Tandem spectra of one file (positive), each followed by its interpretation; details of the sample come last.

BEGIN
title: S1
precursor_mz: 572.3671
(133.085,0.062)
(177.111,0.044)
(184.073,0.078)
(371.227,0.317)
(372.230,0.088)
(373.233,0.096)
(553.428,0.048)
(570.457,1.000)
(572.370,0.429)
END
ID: Best ion formula, uncertain: C30H55NO7P+. A better scan would help confirm this. Eluted at 117 s.

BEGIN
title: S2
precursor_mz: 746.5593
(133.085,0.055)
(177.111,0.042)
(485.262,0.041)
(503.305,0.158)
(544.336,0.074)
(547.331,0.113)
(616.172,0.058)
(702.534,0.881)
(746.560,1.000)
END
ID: Best ion formula, uncertain: C37H80NO13+. The call may need more than this one scan. Eluted at 109 s.

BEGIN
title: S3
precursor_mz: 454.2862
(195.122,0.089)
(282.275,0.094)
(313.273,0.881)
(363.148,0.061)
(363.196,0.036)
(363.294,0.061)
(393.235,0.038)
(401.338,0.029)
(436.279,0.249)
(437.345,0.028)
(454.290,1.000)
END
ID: Ranked ion formulas (unconfirmed): C21H41N3NaO6+ 0.15. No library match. Eluted at 106 s.

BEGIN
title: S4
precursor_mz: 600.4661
(89.060,0.016) = C4H9O2+
(133.085,0.062) = C6H13O3+
(177.111,0.038) = C8H17O4+
(221.137,0.011) = C10H21O5+
(327.200,0.011) = C14H31O8+
(371.226,0.049) = C16H35O9+
(415.252,0.250) = C18H39O10+
(518.319,0.011)
(521.417,0.014)
(539.413,0.010) = C28H59O9+ (C2H7NO lost)
(556.439,0.138)
(583.438,0.033) = C30H63O10+ (NH3 lost)
(598.550,0.008)
(600.466,1.000) = C30H66NO10+ (precursor)
END
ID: Likely Polidocanol, CCCCCCCCCCCCOCCOCCOCCOCCOCCOCCOCCOCCOCCO or a close isomer (C30H62O10, [M+NH4]+). Class: Organooxygen compounds. Eluted at 95 s.
Structure candidates for C30H62O10 [M+NH4]+, most likely first: Polidocanol, CCCCCCCCCCCCOCCOCCOCCOCCOCCOCCOCCOCCOCCO 84%; not listed 16%

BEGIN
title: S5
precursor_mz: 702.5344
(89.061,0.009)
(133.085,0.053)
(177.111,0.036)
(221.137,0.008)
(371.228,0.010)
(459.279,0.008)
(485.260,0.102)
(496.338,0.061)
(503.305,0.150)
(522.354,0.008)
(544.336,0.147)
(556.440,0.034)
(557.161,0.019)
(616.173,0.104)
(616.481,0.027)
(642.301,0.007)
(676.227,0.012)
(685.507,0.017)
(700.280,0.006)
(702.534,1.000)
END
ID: Best ion formula, uncertain: C35H76NO12+. The call may need more than this one scan. Eluted at 109 s.

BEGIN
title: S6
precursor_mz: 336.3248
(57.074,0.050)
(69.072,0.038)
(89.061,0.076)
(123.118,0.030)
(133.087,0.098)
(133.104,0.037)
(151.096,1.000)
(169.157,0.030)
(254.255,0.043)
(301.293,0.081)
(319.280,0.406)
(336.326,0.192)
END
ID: Best ion formula, uncertain: C22H42NO+. A better scan would help confirm this. Much of the strong signal is not assigned to this ion. Eluted at 117 s.

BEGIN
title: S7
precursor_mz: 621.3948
(184.072,0.122) = C9H12O4+•
(313.271,0.035)
(478.327,0.136)
(496.338,0.466)
(533.341,0.352) = C26H54KO8+ (C4H8O2 lost)
(577.368,1.000) = C28H58KO9+ (C2H4O lost)
(621.395,0.526) = C30H62KO10+ (precursor)
END
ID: Ion C30H62KO10+, likely [M+K]+ of C30H62O10; structure open. This ion alone may not settle the call. Eluted at 98 s.

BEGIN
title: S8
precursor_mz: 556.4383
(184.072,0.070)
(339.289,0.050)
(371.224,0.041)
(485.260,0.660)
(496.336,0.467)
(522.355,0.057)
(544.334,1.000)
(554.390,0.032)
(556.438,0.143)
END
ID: Best ion formula, uncertain: C28H62NO9+. A better scan would help confirm this. Much of the strong signal is not assigned to this ion. Eluted at 109 s.

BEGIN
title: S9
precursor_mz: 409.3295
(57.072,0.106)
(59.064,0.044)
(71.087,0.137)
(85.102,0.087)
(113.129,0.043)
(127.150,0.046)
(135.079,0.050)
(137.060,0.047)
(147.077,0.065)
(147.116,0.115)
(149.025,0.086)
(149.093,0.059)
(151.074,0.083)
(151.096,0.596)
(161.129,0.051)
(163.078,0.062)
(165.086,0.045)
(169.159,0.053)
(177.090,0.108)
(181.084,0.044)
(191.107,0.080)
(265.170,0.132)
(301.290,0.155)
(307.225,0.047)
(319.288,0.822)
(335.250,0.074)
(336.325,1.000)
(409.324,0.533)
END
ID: Small ions: 169.159 C11H21O+, 85.102 C6H13+. No formula scored well. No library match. Eluted at 118 s.

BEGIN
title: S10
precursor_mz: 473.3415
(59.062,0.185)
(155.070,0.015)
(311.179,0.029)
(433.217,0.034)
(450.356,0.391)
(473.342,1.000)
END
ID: Ion C24H50NaO7+, likely [M+Na]+ of C24H50O7; structure open. This ion alone may not settle the call. Eluted at 97 s.

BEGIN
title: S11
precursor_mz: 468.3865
(89.061,0.055)
(133.085,0.244)
(177.112,0.101)
(283.174,0.575) = C12H27O7+
(429.318,1.000)
(451.362,0.162) = C24H51O7+ (NH3 lost)
(468.389,0.737) = C24H54NO7+ (precursor)
END
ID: Ion C24H54NO7+, likely [M+NH4]+ of C24H50O7; structure open. Eluted at 107 s.
Structure candidates for C24H50O7 [M+NH4]+, most likely first: Hexaethylene glycol monododecyl ether, CCCCCCCCCCCCOCCOCCOCCOCCOCCOCCO 45%; CCCCCCCCCCC(C)OCCOCCOCCOCCOCCOCCO (in silico) 4%; CCCCCCCC(CCCC)OCCOCCOCCOCCOCCOCCO 3%; not listed 48%

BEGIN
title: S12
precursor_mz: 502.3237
(104.106,0.026) = C5H14NO+
(133.101,0.049) = C10H13+
(149.058,0.023)
(150.030,0.023) = C2H10NNaO3P+
(151.075,0.078) = C9H11O2+
(151.096,0.111)
(163.074,0.025)
(165.089,0.072) = C8H14NaO2+
(177.092,0.081) = C11H13O2+
(195.100,0.021) = C9H16NaO3+
(229.153,0.028)
(233.150,0.029)
(237.143,0.021)
(251.168,0.038)
(265.184,0.072)
(279.195,0.030)
(293.213,0.034)
(301.279,0.023)
(307.228,0.028)
(319.286,0.191)
(336.323,0.226) = C20H43NNaO+
(391.319,0.021) = C23H44NaO3+
(409.330,0.444)
(409.359,0.057)
(443.254,0.439) = C21H41NaO6P+ (C3H9N lost)
(459.240,0.036)
(459.261,0.060)
(502.323,1.000) = C24H50NNaO6P+ (precursor)
END
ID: Best ion formula, uncertain: C24H50NNaO6P+. This ion alone may not settle the call. Eluted at 118 s.

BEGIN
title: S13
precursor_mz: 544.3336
(104.107,0.032) = C5H14NO+
(146.981,0.018) = C2H5NaO4P+
(184.073,0.028)
(339.287,0.024)
(485.262,0.389) = C23H43NaO7P+ (C3H9N lost)
(504.342,0.023)
(522.354,0.126)
(534.294,0.041)
(544.335,1.000) = C26H52NNaO7P+ (precursor)
END
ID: Ion C26H52NNaO7P+, likely [M+Na]+ of C26H52NO7P; structure open. Eluted at 108 s.

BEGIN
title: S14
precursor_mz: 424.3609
(89.060,0.068)
(133.085,0.176)
(177.111,0.054)
(239.148,1.000) = C10H23O6+
(407.335,0.401) = C22H47O6+ (NH3 lost)
(424.361,0.750) = C22H50NO6+ (precursor)
END
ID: Likely Laureth-5, CCCCCCCCCCCCOCCOCCOCCOCCOCCO or a close isomer (C22H46O6, [M+NH4]+). Eluted at 104 s.
Structure candidates for C22H46O6 [M+NH4]+, most likely first: Laureth-5, CCCCCCCCCCCCOCCOCCOCCOCCOCCO 78%; CCCCCCCCCCC(C)OCCOCCOCCOCCOCCO 4%; not listed 18%

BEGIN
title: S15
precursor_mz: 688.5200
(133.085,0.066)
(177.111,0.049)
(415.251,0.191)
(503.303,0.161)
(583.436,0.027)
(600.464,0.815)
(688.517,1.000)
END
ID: Best ion formula, uncertain: C34H74NO12+. A better scan would help confirm this. Eluted at 96 s.

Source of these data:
Species: Homo sapiens
Material: plasma
Data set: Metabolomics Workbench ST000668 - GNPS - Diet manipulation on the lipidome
